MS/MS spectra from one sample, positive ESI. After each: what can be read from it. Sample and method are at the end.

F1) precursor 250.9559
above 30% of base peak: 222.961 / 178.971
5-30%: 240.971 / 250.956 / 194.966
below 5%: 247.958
Likely inorganic or metal-containing ion. Retention time: 31 s.

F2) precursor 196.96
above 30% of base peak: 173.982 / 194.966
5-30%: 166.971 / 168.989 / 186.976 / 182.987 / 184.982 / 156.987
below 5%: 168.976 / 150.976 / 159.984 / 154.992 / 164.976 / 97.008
Likely inorganic or metal-containing ion. This scan alone may not settle the call. Retention time: 32 s.

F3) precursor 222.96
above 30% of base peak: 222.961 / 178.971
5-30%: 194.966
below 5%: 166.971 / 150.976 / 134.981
Likely inorganic or metal-containing ion. Retention time: 33 s.

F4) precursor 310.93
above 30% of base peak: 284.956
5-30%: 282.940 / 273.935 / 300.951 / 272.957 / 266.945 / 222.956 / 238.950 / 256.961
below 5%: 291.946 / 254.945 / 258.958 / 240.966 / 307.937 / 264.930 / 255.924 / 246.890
Likely inorganic or metal-containing ion. Retention time: 34 s.

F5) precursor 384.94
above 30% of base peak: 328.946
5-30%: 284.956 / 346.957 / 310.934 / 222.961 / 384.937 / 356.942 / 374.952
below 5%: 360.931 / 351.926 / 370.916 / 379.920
Likely inorganic or metal-containing ion. Retention time: 35 s.

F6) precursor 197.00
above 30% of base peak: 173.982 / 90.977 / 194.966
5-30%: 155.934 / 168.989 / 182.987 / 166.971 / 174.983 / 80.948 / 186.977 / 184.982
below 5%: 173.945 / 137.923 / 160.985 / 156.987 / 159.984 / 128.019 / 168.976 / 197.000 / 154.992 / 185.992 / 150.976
Likely inorganic or metal-containing ion. Retention time: 35 s.

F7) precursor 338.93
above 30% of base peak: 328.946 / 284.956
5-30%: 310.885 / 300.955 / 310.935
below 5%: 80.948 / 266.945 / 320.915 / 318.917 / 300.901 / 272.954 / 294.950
Likely inorganic or metal-containing ion. Retention time: 35 s.

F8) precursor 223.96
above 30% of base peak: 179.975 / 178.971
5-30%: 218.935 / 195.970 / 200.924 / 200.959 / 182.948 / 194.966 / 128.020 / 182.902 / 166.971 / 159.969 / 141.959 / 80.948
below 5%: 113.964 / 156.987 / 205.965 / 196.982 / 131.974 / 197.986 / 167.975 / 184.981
Likely inorganic or metal-containing ion. Retention time: 36 s.

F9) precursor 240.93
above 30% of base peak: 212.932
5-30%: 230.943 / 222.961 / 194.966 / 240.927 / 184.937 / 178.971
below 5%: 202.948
Likely inorganic or metal-containing ion. Retention time: 37 s.

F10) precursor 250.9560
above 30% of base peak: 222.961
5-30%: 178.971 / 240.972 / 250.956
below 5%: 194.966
Likely inorganic or metal-containing ion. Retention time: 37 s.

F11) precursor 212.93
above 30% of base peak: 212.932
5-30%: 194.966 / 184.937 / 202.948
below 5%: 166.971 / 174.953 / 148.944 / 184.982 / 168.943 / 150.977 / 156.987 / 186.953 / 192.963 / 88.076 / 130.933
Likely inorganic or metal-containing ion. Retention time: 39 s.

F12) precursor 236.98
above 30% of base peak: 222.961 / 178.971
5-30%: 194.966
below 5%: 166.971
Likely inorganic or metal-containing ion. Retention time: 43 s.

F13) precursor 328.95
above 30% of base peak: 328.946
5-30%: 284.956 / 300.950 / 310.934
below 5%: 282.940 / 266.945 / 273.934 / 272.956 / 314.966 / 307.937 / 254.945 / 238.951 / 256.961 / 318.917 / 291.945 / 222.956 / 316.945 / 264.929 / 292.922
Likely inorganic or metal-containing ion. Retention time: 45 s.

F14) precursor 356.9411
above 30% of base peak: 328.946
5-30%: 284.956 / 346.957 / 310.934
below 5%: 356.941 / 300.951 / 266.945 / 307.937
Likely inorganic or metal-containing ion. Retention time: 45 s.

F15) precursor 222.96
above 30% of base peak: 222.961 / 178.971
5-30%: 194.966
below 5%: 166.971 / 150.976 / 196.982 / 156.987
Likely inorganic or metal-containing ion. Retention time: 46 s.

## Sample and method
Study organism: Pseudonitzschia
Acquired on: Q-Exactive
Setting: coastal seawater site
Material: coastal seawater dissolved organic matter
Extract: unfiltered
Project: Pseudonitzschia Metabolomes
